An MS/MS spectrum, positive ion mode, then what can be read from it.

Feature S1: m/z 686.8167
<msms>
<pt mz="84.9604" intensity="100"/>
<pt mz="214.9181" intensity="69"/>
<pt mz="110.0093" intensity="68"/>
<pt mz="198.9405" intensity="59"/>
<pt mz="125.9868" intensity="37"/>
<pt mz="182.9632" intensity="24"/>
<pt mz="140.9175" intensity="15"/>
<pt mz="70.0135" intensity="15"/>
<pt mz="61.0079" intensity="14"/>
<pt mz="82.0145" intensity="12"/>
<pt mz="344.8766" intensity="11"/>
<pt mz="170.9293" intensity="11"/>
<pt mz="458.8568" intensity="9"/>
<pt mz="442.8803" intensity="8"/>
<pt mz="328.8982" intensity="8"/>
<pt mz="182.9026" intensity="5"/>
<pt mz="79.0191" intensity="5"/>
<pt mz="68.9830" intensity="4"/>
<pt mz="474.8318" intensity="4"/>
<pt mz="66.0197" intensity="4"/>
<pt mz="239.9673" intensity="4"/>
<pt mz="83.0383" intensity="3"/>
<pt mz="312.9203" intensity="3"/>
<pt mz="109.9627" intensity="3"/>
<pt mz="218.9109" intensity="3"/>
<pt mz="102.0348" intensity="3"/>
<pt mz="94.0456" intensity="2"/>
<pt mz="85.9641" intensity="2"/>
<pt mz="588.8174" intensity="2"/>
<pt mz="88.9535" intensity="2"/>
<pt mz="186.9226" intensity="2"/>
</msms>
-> Reads as inorganic or metal-containing ion.
